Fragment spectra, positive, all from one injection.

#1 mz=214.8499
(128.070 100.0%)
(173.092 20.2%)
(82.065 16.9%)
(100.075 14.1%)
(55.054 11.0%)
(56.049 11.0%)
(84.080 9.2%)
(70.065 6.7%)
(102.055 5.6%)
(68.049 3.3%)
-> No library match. No formula scored well. Eluted at 0.8 min.

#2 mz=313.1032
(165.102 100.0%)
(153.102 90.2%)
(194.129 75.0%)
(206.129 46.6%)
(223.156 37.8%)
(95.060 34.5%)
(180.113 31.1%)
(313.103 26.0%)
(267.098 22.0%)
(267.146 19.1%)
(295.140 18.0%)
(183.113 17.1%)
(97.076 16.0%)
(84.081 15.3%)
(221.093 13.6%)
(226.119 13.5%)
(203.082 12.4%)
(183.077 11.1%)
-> Ion formula probably C13H17N2O7+. Eluted at 1.2 min.
Peak formulas, by exact mass: m/z 84.081 C5H10N+; m/z 95.060 C5H7N2+; m/z 97.076 C5H9N2+; m/z 153.102 C8H13N2O+; m/z 165.102 C9H13N2O+; m/z 180.113 C11H16O2+•; m/z 183.077 C8H11N2O3+; m/z 183.113 C9H15N2O2+; m/z 203.082 C11H11N2O2+; m/z 221.093 C11H13N2O3+ (C2H4O4 lost); m/z 267.098 C12H15N2O5+ (CH2O2 lost); m/z 313.103 precursor

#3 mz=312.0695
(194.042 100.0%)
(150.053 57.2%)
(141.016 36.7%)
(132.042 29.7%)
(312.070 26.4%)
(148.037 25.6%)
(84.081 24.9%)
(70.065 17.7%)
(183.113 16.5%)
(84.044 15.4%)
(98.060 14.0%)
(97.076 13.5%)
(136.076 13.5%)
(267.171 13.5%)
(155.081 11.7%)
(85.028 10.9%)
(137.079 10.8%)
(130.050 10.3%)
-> Ion formula probably C11H15NNaO8+. Another ion of the same compound would help confirm this. Eluted at 1.1 min.
Peak formulas, by exact mass: m/z 70.065 C4H8N+; m/z 84.044 C4H6NO+; m/z 84.081 C5H10N+; m/z 85.028 C4H5O2+; m/z 98.060 C5H8NO+; m/z 130.050 C5H8NO3+; m/z 132.042 C6H7NNaO+; m/z 136.076 C8H10NO+; m/z 141.016 C4H6NaO4+; m/z 148.037 C6H7NNaO2+; m/z 150.053 C6H9NNaO2+; m/z 194.042 C7H9NNaO4+; m/z 312.070 precursor

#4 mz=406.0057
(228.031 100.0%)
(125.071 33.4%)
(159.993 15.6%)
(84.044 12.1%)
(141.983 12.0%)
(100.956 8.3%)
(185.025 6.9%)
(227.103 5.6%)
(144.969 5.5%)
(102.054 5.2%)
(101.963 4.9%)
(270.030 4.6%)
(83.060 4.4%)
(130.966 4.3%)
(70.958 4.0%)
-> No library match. No formula scored well. Low-mass fragments fit 125.071 C6H9N2O+, 102.054 C4H8NO2+, 84.044 C4H6NO+. Eluted at 1.0 min.

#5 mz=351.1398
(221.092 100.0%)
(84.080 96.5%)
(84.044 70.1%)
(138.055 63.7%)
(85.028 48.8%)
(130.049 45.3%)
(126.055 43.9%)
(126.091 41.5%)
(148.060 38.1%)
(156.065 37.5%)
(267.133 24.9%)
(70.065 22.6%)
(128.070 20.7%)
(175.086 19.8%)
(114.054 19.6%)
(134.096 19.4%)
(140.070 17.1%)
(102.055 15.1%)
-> Ion C13H23N2O9+, likely [M+H]+ of C13H22N2O9; structure open. Eluted at 0.9 min.
Peak formulas, by exact mass: m/z 70.065 C4H8N+; m/z 84.044 C4H6NO+; m/z 84.080 C5H10N+; m/z 85.028 C4H5O2+; m/z 102.055 C4H8NO2+; m/z 114.054 C5H8NO2+; m/z 126.055 C6H8NO2+; m/z 126.091 C7H12NO+; m/z 128.070 C6H10NO2+; m/z 130.049 C5H8NO3+; m/z 134.096 C9H12N+; m/z 138.055 C7H8NO2+; m/z 140.070 C7H10NO2+; m/z 148.060 C5H10NO4+; m/z 156.065 C7H10NO3+; m/z 175.086 C10H11N2O+; m/z 221.092 C11H13N2O3+

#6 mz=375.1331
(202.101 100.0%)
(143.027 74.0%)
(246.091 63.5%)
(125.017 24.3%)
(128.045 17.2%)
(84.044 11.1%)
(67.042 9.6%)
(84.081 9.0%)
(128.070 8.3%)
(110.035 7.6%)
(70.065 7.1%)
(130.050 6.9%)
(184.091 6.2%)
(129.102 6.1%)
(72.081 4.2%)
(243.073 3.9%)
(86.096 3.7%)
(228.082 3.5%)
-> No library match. Ranked ion formulas (unconfirmed): C14H23N4O6S+ (100% of fragment height). Neutral losses: C5H7NO3 to 246.091. Low-mass fragments fit 130.050 C5H8NO3+, 129.102 C6H13N2O+, 128.070 C6H10NO2+, 110.035 C4H4N3O+, 84.081 C5H10N+, 84.044 C4H6NO+, 70.065 C4H8N+. Eluted at 0.9 min.

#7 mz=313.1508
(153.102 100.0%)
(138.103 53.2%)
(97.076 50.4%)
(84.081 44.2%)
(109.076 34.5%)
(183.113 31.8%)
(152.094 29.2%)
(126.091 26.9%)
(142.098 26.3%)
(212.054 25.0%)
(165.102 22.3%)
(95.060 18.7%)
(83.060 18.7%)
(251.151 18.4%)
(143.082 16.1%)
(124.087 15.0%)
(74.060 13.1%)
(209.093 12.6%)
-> Ion formula probably C13H21N4O5+. Eluted at 1.2 min.
Peak formulas, by exact mass: m/z 74.060 C3H8NO+; m/z 83.060 C4H7N2+; m/z 84.081 C5H10N+; m/z 95.060 C5H7N2+; m/z 97.076 C5H9N2+; m/z 109.076 C6H9N2+; m/z 124.087 C6H10N3+; m/z 126.091 C7H12NO+; m/z 138.103 C7H12N3+; m/z 142.098 C6H12N3O+; m/z 143.082 C6H11N2O2+; m/z 152.094 C8H12N2O+•; m/z 153.102 C8H13N2O+; m/z 165.102 C9H13N2O+; m/z 183.113 C9H15N2O2+; m/z 212.054 C7H8N4O4+•

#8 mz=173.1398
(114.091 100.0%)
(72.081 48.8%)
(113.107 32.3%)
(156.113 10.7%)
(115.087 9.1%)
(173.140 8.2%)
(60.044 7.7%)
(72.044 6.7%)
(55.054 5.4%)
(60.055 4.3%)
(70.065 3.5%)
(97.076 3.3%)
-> [M+H]+ of C7H16N4O, probably Acetylagmatine, CC(=O)NCCCCNC(=N)N. Class: Carboxylic acids and derivatives. Eluted at 0.9 min.
Peak formulas, by exact mass: m/z 55.054 C4H7+; m/z 60.044 C2H6NO+; m/z 72.044 C3H6NO+; m/z 72.081 C4H10N+; m/z 113.107 C6H13N2+ (CH4N2O lost); m/z 114.091 C6H12NO+ (piece *CCCCNC(C)=O); m/z 115.087 C5H11N2O+ (C2H6N2 lost); m/z 156.113 C7H14N3O+ (NH3 lost); m/z 173.140 precursor
Structure candidates for C7H16N4O [M+H]+, most likely first: Acetylagmatine, CC(=O)NCCCCNC(=N)N 79%; something else 21%

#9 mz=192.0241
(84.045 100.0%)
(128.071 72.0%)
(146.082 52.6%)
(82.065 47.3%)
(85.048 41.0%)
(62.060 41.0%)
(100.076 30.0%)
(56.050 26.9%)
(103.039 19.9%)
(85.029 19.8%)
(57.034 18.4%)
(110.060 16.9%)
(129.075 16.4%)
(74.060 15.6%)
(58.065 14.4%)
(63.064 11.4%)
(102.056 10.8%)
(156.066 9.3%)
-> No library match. No formula scored well. Eluted at 0.8 min.

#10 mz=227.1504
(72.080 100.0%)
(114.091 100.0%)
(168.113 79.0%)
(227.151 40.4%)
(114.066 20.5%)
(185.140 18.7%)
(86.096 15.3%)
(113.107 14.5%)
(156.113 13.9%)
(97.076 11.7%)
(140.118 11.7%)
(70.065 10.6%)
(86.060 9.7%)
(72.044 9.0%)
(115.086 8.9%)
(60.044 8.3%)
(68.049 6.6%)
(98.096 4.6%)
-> Ion C10H19N4O2+, likely [M+H]+ of C10H18N4O2; structure open. Eluted at 1.2 min.
Peak formulas, by exact mass: m/z 60.044 C2H6NO+; m/z 68.049 C4H6N+; m/z 70.065 C4H8N+; m/z 72.044 C3H6NO+; m/z 72.080 C4H10N+; m/z 86.060 C4H8NO+; m/z 86.096 C5H12N+; m/z 97.076 C5H9N2+; m/z 98.096 C6H12N+; m/z 113.107 C6H13N2+; m/z 114.066 C4H8N3O+; m/z 114.091 C6H12NO+; m/z 115.086 C5H11N2O+; m/z 140.118 C7H14N3+ (C3H5NO2 lost); m/z 156.113 C7H14N3O+ (C3H5NO lost); m/z 168.113 C8H14N3O+ (C2H5NO lost); m/z 185.140 C8H17N4O+ (C2H2O lost); m/z 227.151 precursor

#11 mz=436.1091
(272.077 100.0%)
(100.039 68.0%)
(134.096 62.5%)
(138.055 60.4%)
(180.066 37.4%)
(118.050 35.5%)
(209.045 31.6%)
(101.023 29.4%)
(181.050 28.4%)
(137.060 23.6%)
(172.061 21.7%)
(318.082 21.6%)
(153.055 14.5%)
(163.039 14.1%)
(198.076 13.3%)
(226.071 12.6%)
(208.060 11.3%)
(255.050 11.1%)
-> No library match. Ranked ion formulas (unconfirmed): C16H22NO13+ (100% of fragment height); C17H26NO8S2+ (100% of fragment height). Under C16H22NO13+: fragments: 318.082 C12H16NO9+, 272.077 C11H14NO7+, 255.050 C11H11O7+, 226.071 C10H12NO5+, 209.045 C10H9O5+, 208.060 C10H10NO4+, 198.076 C9H12NO4+, 181.050 C9H9O4+, 180.066 C9H10NO3+, 172.061 C7H10NO4+, 163.039 C9H7O3+, 153.055 C8H9O3+, 137.060 C8H9O2+, 101.023 C4H5O3+. Eluted at 1.2 min.

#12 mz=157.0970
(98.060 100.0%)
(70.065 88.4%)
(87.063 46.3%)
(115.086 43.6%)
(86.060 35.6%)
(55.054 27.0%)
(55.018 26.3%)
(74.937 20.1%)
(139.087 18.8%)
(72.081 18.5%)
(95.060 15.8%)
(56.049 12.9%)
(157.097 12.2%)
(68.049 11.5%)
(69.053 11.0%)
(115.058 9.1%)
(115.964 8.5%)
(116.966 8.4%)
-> Ion C7H13N2O2+, likely [M+H]+ of C7H12N2O2; structure open. Eluted at 1.2 min.
Peak formulas, by exact mass: m/z 55.018 C3H3O+; m/z 55.054 C4H7+; m/z 56.049 C3H6N+; m/z 68.049 C4H6N+ (C3H7NO2 lost); m/z 70.065 C4H8N+ (C3H5NO2 lost); m/z 72.081 C4H10N+ (C3H3NO2 lost); m/z 86.060 C4H8NO+ (C3H5NO lost); m/z 95.060 C5H7N2+ (C2H6O2 lost); m/z 98.060 C5H8NO+ (C2H5NO lost); m/z 115.086 C5H11N2O+ (C2H2O lost); m/z 139.087 C7H11N2O+ (H2O lost); m/z 157.097 precursor

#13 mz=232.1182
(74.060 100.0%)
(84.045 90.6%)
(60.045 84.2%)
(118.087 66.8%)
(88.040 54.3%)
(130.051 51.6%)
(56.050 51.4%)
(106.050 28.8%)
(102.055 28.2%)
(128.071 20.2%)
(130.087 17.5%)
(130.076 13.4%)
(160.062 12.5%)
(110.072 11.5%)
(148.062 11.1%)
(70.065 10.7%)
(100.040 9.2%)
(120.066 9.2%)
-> Ion C10H18NO5+, likely [M+H]+ of C10H17NO5; structure open. Class: Carboxylic acids and derivatives. Eluted at 0.8 min.
Peak formulas, by exact mass: m/z 56.050 C3H6N+; m/z 60.045 C2H6NO+; m/z 70.065 C4H8N+; m/z 74.060 C3H8NO+; m/z 84.045 C4H6NO+; m/z 88.040 C3H6NO2+; m/z 100.040 C4H6NO2+; m/z 102.055 C4H8NO2+; m/z 106.050 C3H8NO3+; m/z 118.087 C5H12NO2+; m/z 120.066 C4H10NO3+; m/z 128.071 C6H10NO2+; m/z 130.051 C5H8NO3+
Structure candidates for C10H17NO5 [M+H]+, most likely first: CC(C)CC(=O)NC(CCC(=O)O)C(=O)O 14%; 2-(2-methylbutanoylamino)pentanedioic acid, CCC(C)C(=O)NC(CCC(=O)O)C(=O)O 10%; something else 76%

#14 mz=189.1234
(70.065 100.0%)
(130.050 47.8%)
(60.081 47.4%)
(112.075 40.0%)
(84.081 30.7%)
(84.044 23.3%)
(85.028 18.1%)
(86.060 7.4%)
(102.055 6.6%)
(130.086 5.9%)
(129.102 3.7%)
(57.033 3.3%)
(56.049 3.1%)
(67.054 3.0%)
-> Ion C8H17N2O3+, likely [M+H]+ of C8H16N2O3; structure open. Eluted at 0.8 min.
Peak formulas, by exact mass: m/z 60.081 C3H10N+; m/z 70.065 C4H8N+; m/z 84.044 C4H6NO+; m/z 84.081 C5H10N+; m/z 85.028 C4H5O2+; m/z 86.060 C4H8NO+; m/z 102.055 C4H8NO2+ (C4H9NO lost); m/z 112.075 C6H10NO+ (C2H7NO2 lost); m/z 130.050 C5H8NO3+ (C3H9N lost); m/z 130.086 C6H12NO2+ (C2H5NO lost)
Structure candidates for C8H16N2O3 [M+H]+, most likely first: N-alpha-acetyllysine, CC(=O)NC(CCCCN)C(=O)O 6%; CC(=O)NCCCC(N)CC(=O)O 5%; something else 89%

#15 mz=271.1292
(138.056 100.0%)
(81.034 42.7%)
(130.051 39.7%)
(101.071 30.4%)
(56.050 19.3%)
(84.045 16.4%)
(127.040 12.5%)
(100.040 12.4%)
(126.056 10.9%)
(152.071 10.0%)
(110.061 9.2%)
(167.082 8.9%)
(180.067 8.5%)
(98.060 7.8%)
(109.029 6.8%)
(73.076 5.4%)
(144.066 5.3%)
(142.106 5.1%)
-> Ion formula C12H19N2O5+; adduct and structure open. This scan alone may not settle the call. Eluted at 1.2 min.
Peak formulas, by exact mass: m/z 56.050 C3H6N+; m/z 73.076 C3H9N2+; m/z 81.034 C5H5O+; m/z 84.045 C4H6NO+; m/z 98.060 C5H8NO+; m/z 100.040 C4H6NO2+; m/z 101.071 C4H9N2O+; m/z 109.029 C6H5O2+; m/z 110.061 C6H8NO+; m/z 126.056 C6H8NO2+; m/z 127.040 C6H7O3+; m/z 130.051 C5H8NO3+

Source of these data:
Organism or sample type: Amycolatopsis japonicum
Instrument: Orbitrap ID-X
Preparation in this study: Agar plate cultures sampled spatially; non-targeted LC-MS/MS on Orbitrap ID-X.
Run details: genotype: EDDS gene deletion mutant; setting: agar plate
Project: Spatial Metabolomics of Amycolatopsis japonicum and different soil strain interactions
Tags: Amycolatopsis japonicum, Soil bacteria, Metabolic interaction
